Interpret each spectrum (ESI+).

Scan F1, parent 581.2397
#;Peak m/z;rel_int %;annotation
1;148.0027;3;
2;225.1021;3;C14H13N2O+
3;251.1177;4;C16H15N2O+
4;267.1137;4;
5;268.1162;1;
6;269.1277;1;C16H17N2O2+
7;270.1104;2;
8;285.1218;11;
9;287.1446;1;
10;296.1082;1;
11;369.1389;2;C27H17N2+
12;399.1539;1;C21H23N2O6+
13;434.1700;2;C24H24N3O5+
14;435.1717;1;
15;451.3510;1;
16;458.1671;2;
17;464.2160;1;
18;508.2104;24;C32H30NO5+ (loss of CH3N3O)
19;509.2132;4;
20;522.2177;2;
21;523.2385;2;
22;537.2504;4;C32H33N4O4+ (loss of CO2)
23;538.2537;2;
24;563.2231;4;
25;564.2314;2;
26;566.2146;4;C32H30N4O6+•
27;567.2233;2;C32H31N4O6+ (loss of CH2)
28;581.2375;100;precursor
Ion formula probably C33H33N4O6+. The call may need more than this one scan. Estimated probability 0.52.

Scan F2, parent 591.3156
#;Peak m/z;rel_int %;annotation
1;199.0214;10;C6H8NaO6+
2;217.0320;3;C6H10NaO7+
3;397.3087;1;
4;415.2811;58;C24H40NaO4+
5;416.2862;8;
6;591.3141;100;precursor
[M+Na]+ of C30H48O10; a weak lead is deoxycholic acid 3-glucuronide, CC(CCC(=O)O)C1CCC2C3CCC4CC(OC5OC(C(=O)O)C(O)C(O)C5O)CCC4(C)C3CC(O)C12C or something close to it. Class: Steroids and steroid derivatives. Estimated probability 0.69.

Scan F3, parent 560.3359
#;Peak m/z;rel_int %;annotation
1;60.0803;3;
2;86.0972;6;C5H12N+
3;104.1068;87;C5H14NO+
4;184.0732;79;C5H15NO4P+
5;185.0769;5;
6;258.1081;2;
7;524.3110;10;C28H47NO6P+ (loss of 2 H2O)
8;542.3238;100;C28H49NO7P+ (loss of H2O)
9;543.3287;12;
10;560.3304;3;precursor
Likely the lipid LPC 20:4;O (C28H50NO8P, [M+H]+). Estimated probability 0.80.

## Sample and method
Species: Homo sapiens
Mass spectrometer: 6545 Q-TOF LC/MS
Study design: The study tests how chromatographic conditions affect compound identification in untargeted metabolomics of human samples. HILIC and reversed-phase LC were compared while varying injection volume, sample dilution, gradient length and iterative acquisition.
Run details: dose: 30 uL injection
Dataset: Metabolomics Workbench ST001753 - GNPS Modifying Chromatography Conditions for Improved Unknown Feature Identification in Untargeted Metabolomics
Tags: GNPS
